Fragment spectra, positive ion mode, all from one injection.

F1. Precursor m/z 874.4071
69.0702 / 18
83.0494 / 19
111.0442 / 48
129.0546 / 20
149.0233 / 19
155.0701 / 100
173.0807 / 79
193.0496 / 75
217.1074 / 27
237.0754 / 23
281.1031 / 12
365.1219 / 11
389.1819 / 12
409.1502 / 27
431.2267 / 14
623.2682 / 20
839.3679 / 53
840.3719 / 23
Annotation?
Mass differences fit H2O + NH3 to 839.3679. Small ions: 83.0494 C5H7O+, 69.0702 C5H9+. Retention time: 1786 s.

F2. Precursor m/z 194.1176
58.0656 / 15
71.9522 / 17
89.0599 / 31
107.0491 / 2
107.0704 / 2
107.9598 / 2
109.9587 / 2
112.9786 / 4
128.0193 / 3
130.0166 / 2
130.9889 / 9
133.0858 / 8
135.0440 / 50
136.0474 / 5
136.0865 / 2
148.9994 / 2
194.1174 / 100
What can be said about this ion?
Composition C11H16NO2+; not identified further. This scan alone may not settle the call. (p = 0.98). Retention time: 1781 s.
Annotated peaks: 58.0656: C3H8N+ loss of C8H8O2; 107.0491: C7H7O+ loss of C4H9NO; 135.0440: C8H7O2+ loss of C3H9N; 194.1174: precursor
Candidates for C11H16NO2 [M]+, with the chance of each: (4-carboxyphenyl)methyl-trimethylazanium, C[N+](C)(C)Cc1ccc(C(=O)O)cc1 (0.37); something else (0.63)

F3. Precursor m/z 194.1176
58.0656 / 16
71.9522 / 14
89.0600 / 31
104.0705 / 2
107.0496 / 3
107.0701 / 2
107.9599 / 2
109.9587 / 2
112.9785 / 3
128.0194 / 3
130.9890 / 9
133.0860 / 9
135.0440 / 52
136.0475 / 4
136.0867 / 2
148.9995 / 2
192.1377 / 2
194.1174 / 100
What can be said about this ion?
Composition C11H16NO2+; not identified further. This scan alone may not settle the call. (p = 0.98). Retention time: 1785 s.
Annotated peaks: 58.0656: C3H8N+ loss of C8H8O2; 107.0496: C7H7O+ loss of C4H9NO; 135.0440: C8H7O2+ loss of C3H9N; 194.1174: precursor
Candidates for C11H16NO2 [M]+, with the chance of each: (4-carboxyphenyl)methyl-trimethylazanium, C[N+](C)(C)Cc1ccc(C(=O)O)cc1 (0.37); something else (0.63)

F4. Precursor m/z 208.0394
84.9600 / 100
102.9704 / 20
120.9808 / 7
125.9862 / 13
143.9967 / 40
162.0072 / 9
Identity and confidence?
Reads as calcium adduct ion (CaC7H10N3O2+). (p = 0.80). Retention time: 1787 s.

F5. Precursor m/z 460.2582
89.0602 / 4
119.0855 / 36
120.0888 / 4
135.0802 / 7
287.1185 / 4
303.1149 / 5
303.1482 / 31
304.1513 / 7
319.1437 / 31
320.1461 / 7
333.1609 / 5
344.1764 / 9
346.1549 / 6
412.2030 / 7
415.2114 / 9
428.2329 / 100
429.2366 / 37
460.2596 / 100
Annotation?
Ion formula probably C28H34N3O3+. (p = 0.63). Retention time: 1795 s.
Annotated peaks: 119.0855: C9H11+; 135.0802: C9H11O+; 287.1185: C19H15N2O+ loss of C9H19NO2; 303.1482: C20H19N2O+ loss of C8H15NO2; 319.1437: C20H19N2O2+ loss of C8H15NO; 333.1609: C21H21N2O2+ loss of C7H13NO; 344.1764: C22H22N3O+ loss of C6H12O2; 346.1549: C21H20N3O2+ loss of C7H14O; 412.2030: C26H26N3O2+ loss of C2H8O; 428.2329: C27H30N3O2+ loss of CH4O; 460.2596: precursor

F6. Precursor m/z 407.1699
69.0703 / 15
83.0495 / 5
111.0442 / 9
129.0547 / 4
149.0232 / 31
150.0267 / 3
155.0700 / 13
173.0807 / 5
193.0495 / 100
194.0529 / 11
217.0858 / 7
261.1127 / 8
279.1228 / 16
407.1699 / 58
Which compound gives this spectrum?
Likely formula C21H26O8 ([M+H]+, ion C21H27O8+). Likely class: Carboxylic acids and derivatives. (p = 0.70). Retention time: 1795 s.
Annotated peaks: 69.0703: C5H9+; 83.0495: C5H7O+; 111.0442: C6H7O2+; 149.0232: C8H5O3+; 155.0700: C8H11O3+; 173.0807: C8H13O4+; 193.0495: C10H9O4+; 217.0858: C13H13O3+ loss of C8H14O5; 261.1127: C15H17O4+ loss of C6H10O4; 279.1228: C15H19O5+ loss of C6H8O3; 407.1699: precursor
Candidates for C21H26O8 [M+H]+, with the chance of each: CC1(C)COC(=O)CCCCC(=O)OCCOC(=O)c2ccccc2C(=O)OC1 (0.15); CC1(C)COC(=O)CCCCC(=O)OCCOC(=O)c2ccc(cc2)C(=O)OC1 (in silico) (0.05); something else (0.80)

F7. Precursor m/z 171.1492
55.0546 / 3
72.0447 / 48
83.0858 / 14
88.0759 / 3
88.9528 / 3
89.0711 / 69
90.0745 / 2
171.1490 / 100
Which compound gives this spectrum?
Likely formula C9H18N2O ([M+H]+, ion C9H19N2O+). (p = 0.89). Retention time: 1781 s.
Annotated peaks: 55.0546: C4H7+ loss of C5H12N2O; 72.0447: C3H6NO+ loss of C6H13N; 83.0858: C6H11+ loss of C3H8N2O; 89.0711: C3H9N2O+ loss of C6H10; 171.1490: precursor
Candidates for C9H18N2O [M+H]+, with the chance of each: 3-Cyclohexyl-1,1-dimethylurea, CN(C)C(=O)NC1CCCCC1 (0.14); something else (0.86)

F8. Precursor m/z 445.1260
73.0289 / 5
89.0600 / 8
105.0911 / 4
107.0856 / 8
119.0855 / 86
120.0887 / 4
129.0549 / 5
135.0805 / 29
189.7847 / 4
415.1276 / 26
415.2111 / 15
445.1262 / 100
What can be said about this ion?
Ion formula probably C21H26KO8+. Likely class: Carboxylic acids and derivatives. Another ion of the same compound would help confirm this. (p = 0.67). Retention time: 1792 s.
Annotated peaks: 73.0289: C3H5O2+; 89.0600: C4H9O2+; 105.0911: C5H13O2+; 107.0856: C8H11+; 119.0855: C9H11+; 129.0549: C6H9O3+; 135.0805: C9H11O+; 445.1262: precursor

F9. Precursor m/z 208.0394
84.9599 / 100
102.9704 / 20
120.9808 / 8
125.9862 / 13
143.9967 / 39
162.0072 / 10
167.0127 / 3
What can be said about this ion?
Reads as calcium adduct ion (CaC7H10N3O2+). (p = 0.80). Retention time: 1783 s.

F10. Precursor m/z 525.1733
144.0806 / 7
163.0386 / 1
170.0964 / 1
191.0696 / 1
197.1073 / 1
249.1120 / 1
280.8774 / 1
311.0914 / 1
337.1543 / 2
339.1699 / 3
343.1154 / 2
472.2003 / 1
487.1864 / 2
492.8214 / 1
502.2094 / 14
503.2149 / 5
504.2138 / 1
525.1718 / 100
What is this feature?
Composition C26H30NaO10+; not identified further. Another ion of the same compound would help confirm this. Retention time: 1781 s.

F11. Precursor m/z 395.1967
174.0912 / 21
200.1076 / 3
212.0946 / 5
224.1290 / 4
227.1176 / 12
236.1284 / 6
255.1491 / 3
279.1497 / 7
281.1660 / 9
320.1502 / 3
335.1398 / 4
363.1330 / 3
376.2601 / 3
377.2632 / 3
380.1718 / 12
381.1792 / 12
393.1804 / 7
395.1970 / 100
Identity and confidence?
Likely formula C23H26N2O4 ([M+H]+, ion C23H27N2O4+). (p = 0.86). Retention time: 1787 s.
Annotated peaks: 174.0912: C11H12NO+; 200.1076: C13H14NO+ loss of C10H13NO3; 212.0946: C13H12N2O+•; 224.1290: C12H18NO3+ loss of C11H9NO; 227.1176: C14H15N2O+ loss of C9H12O3; 236.1284: C13H18NO3+ loss of C10H9NO; 255.1491: C16H19N2O+ loss of C7H8O3; 279.1497: C18H19N2O+ loss of C5H8O3; 281.1660: C18H21N2O+ loss of C5H6O3; 320.1502: C20H20N2O2+•; 335.1398: C20H19N2O3+ loss of C3H8O; 380.1718: C22H24N2O4+•; 381.1792: C22H25N2O4+ loss of CH2; 395.1970: precursor

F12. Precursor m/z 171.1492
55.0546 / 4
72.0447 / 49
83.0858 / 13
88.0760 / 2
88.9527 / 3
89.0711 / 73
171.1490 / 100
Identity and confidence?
Likely formula C9H18N2O ([M+H]+, ion C9H19N2O+). (p = 0.90). Retention time: 1784 s.
Annotated peaks: 55.0546: C4H7+ loss of C5H12N2O; 72.0447: C3H6NO+ loss of C6H13N; 83.0858: C6H11+ loss of C3H8N2O; 89.0711: C3H9N2O+ loss of C6H10; 171.1490: precursor
Candidates for C9H18N2O [M+H]+, with the chance of each: 3-Cyclohexyl-1,1-dimethylurea, CN(C)C(=O)NC1CCCCC1 (0.14); something else (0.86)

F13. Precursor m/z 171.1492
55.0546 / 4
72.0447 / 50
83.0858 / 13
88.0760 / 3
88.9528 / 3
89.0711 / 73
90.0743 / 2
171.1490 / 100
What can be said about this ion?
Likely formula C9H18N2O ([M+H]+, ion C9H19N2O+). (p = 0.90). Retention time: 1792 s.
Annotated peaks: 55.0546: C4H7+ loss of C5H12N2O; 72.0447: C3H6NO+ loss of C6H13N; 83.0858: C6H11+ loss of C3H8N2O; 88.0760: C4H10NO+ loss of C5H9N; 89.0711: C3H9N2O+ loss of C6H10; 171.1490: precursor
Candidates for C9H18N2O [M+H]+, with the chance of each: 3-Cyclohexyl-1,1-dimethylurea, CN(C)C(=O)NC1CCCCC1 (0.14); something else (0.86)

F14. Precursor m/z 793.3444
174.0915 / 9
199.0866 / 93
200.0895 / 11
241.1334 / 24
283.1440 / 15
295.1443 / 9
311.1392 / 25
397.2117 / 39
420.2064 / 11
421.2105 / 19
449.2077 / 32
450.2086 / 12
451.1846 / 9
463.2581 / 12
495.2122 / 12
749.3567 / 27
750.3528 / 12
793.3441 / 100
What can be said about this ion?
Ion formula probably C44H49N4O10+. (p = 0.56). Retention time: 1785 s.
Annotated peaks: 174.0915: C11H12NO+; 199.0866: C12H11N2O+; 241.1334: C15H17N2O+; 283.1440: C17H19N2O2+; 295.1443: C18H19N2O2+; 311.1392: C18H19N2O3+; 397.2117: C23H29N2O4+; 420.2064: C28H26N3O+; 449.2077: C26H29N2O5+; 495.2122: C27H31N2O7+; 749.3567: C43H49N4O8+ loss of CO2; 793.3441: precursor

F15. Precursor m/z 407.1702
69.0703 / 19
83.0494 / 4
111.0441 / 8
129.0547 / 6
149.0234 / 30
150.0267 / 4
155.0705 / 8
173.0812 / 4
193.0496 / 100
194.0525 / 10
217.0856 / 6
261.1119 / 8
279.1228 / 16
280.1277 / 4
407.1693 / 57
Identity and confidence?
Ion formula probably C21H27O8+. Likely class: Carboxylic acids and derivatives. (p = 0.70). Retention time: 1791 s.
Annotated peaks: 69.0703: C5H9+; 83.0494: C5H7O+; 111.0441: C6H7O2+; 129.0547: C6H9O3+; 149.0234: C8H5O3+; 155.0705: C8H11O3+; 193.0496: C10H9O4+; 217.0856: C13H13O3+ loss of C8H14O5; 261.1119: C15H17O4+ loss of C6H10O4; 279.1228: C15H19O5+ loss of C6H8O3; 407.1693: precursor
Candidates for C21H26O8 [M+H]+, with the chance of each: CC1(C)COC(=O)CCCCC(=O)OCCOC(=O)c2ccccc2C(=O)OC1 (0.15); CC1(C)COC(=O)CCCCC(=O)OCCOC(=O)c2ccc(cc2)C(=O)OC1 (in silico) (0.05); something else (0.80)

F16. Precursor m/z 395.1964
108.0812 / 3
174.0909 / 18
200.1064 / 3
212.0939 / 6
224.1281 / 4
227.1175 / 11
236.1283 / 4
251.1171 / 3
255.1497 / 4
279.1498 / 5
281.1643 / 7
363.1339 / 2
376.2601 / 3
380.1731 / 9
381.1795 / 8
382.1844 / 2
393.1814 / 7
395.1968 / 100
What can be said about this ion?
Likely formula C23H26N2O4 ([M+H]+, ion C23H27N2O4+). (p = 0.84). Retention time: 1793 s.
Annotated peaks: 108.0812: C7H10N+; 174.0909: C11H12NO+; 200.1064: C13H14NO+ loss of C10H13NO3; 212.0939: C13H12N2O+•; 224.1281: C12H18NO3+ loss of C11H9NO; 227.1175: C14H15N2O+ loss of C9H12O3; 236.1283: C13H18NO3+ loss of C10H9NO; 251.1171: C16H15N2O+ loss of C7H12O3; 255.1497: C16H19N2O+ loss of C7H8O3; 279.1498: C18H19N2O+ loss of C5H8O3; 281.1643: C18H21N2O+ loss of C5H6O3; 380.1731: C22H24N2O4+•; 381.1795: C22H25N2O4+ loss of CH2; 395.1968: precursor

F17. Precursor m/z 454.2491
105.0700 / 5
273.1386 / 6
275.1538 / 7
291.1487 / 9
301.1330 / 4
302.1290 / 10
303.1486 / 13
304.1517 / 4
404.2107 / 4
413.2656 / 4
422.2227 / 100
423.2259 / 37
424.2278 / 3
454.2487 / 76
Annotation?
Likely formula C29H31N3O2 ([M+H]+, ion C29H32N3O2+). (p = 0.74). Retention time: 1788 s.
Annotated peaks: 105.0700: C8H9+; 273.1386: C19H17N2+ loss of C10H15NO2; 275.1538: C19H19N2+ loss of C10H13NO2; 291.1487: C19H19N2O+ loss of C10H13NO; 302.1290: C19H16N3O+ loss of C10H16O; 303.1486: C20H19N2O+ loss of C9H13NO; 422.2227: C28H28N3O+ loss of CH4O; 454.2487: precursor

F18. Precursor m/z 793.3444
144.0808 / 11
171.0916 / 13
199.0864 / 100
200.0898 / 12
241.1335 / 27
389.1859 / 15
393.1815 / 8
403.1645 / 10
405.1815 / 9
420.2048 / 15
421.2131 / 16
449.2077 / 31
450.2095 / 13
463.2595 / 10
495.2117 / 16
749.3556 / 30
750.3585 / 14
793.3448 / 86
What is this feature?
Ion formula probably C44H49N4O10+. (p = 0.56). Retention time: 1792 s.
Annotated peaks: 144.0808: C10H10N+; 171.0916: C11H11N2+; 199.0864: C12H11N2O+; 241.1335: C15H17N2O+; 393.1815: C23H25N2O4+; 403.1645: C24H23N2O4+; 405.1815: C24H25N2O4+; 421.2131: C25H29N2O4+; 449.2077: C26H29N2O5+; 463.2595: C28H35N2O4+; 749.3556: C43H49N4O8+ loss of CO2

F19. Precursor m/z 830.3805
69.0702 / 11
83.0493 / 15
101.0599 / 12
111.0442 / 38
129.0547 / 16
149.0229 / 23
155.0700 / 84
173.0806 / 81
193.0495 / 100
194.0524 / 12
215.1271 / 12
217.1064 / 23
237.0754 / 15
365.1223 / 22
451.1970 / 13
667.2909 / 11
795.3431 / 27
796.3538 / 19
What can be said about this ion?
Ion formula probably C39H60NO18+. (p = 0.56). Retention time: 1779 s.
Annotated peaks: 69.0702: C5H9+; 83.0493: C5H7O+; 101.0599: C5H9O2+; 111.0442: C6H7O2+; 129.0547: C6H9O3+; 149.0229: C8H5O3+; 155.0700: C8H11O3+; 173.0806: C8H13O4+; 193.0495: C10H9O4+; 215.1271: C11H19O4+; 217.1064: C10H17O5+; 237.0754: C12H13O5+; 365.1223: C18H21O8+; 451.1970: C23H31O9+; 795.3431: C39H55O17+ loss of H2O + NH3; 796.3538: C39H56O17+•

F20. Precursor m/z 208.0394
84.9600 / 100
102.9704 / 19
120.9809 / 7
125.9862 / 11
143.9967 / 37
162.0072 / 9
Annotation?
Reads as calcium adduct ion (CaC7H10N3O2+). (p = 0.80). Retention time: 1779 s.

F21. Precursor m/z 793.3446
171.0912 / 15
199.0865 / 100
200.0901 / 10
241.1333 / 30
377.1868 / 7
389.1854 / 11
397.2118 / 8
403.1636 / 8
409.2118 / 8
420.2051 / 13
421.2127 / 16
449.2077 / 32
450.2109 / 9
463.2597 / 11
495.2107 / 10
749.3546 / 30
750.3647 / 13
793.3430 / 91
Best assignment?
Ion formula probably C44H49N4O10+. (p = 0.56). Retention time: 1788 s.
Annotated peaks: 171.0912: C11H11N2+; 199.0865: C12H11N2O+; 241.1333: C15H17N2O+; 389.1854: C24H25N2O3+; 397.2118: C23H29N2O4+; 409.2118: C24H29N2O4+; 421.2127: C25H29N2O4+; 449.2077: C26H29N2O5+; 463.2597: C28H35N2O4+; 749.3546: C43H49N4O8+ loss of CO2; 793.3430: precursor

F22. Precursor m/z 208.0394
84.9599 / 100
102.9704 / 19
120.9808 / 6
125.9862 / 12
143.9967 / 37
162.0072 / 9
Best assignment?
Reads as calcium adduct ion (CaC7H10N3O2+). (p = 0.80). Retention time: 1791 s.

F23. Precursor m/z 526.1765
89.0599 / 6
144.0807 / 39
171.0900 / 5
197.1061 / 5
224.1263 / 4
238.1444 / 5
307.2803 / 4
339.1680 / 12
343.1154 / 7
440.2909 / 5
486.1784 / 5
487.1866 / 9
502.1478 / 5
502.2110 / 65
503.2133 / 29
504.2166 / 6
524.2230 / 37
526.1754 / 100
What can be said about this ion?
Small ions: 144.0807 C10H10N+, 89.0599 C4H9O2+. Retention time: 1784 s.

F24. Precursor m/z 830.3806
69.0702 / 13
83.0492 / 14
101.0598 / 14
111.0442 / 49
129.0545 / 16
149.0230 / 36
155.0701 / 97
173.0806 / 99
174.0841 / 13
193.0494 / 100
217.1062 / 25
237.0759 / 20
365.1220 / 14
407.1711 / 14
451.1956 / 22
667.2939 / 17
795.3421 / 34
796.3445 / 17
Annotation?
Ion formula probably C39H60NO18+. (p = 0.56). Retention time: 1784 s.
Annotated peaks: 69.0702: C5H9+; 83.0492: C5H7O+; 101.0598: C5H9O2+; 111.0442: C6H7O2+; 129.0545: C6H9O3+; 149.0230: C8H5O3+; 155.0701: C8H11O3+; 173.0806: C8H13O4+; 193.0494: C10H9O4+; 217.1062: C10H17O5+; 237.0759: C12H13O5+; 365.1220: C18H21O8+; 407.1711: C21H27O8+; 451.1956: C23H31O9+; 667.2939: C33H47O14+ loss of C6H13NO4; 795.3421: C39H55O17+ loss of H2O + NH3

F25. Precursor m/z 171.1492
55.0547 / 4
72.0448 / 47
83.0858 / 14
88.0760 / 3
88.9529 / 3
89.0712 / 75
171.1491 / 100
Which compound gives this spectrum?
Likely formula C9H18N2O ([M+H]+, ion C9H19N2O+). (p = 0.90). Retention time: 1788 s.
Annotated peaks: 55.0547: C4H7+ loss of C5H12N2O; 72.0448: C3H6NO+ loss of C6H13N; 83.0858: C6H11+ loss of C3H8N2O; 88.0760: C4H10NO+ loss of C5H9N; 89.0712: C3H9N2O+ loss of C6H10; 171.1491: precursor
Candidates for C9H18N2O [M+H]+, with the chance of each: 3-Cyclohexyl-1,1-dimethylurea, CN(C)C(=O)NC1CCCCC1 (0.14); something else (0.86)

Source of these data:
Species: Mitragyna speciosa
Acquired on: Q Exactive Plus
Method: positive mode, Q Exactive Plus
Material: leaf
Strain: red vein
Project: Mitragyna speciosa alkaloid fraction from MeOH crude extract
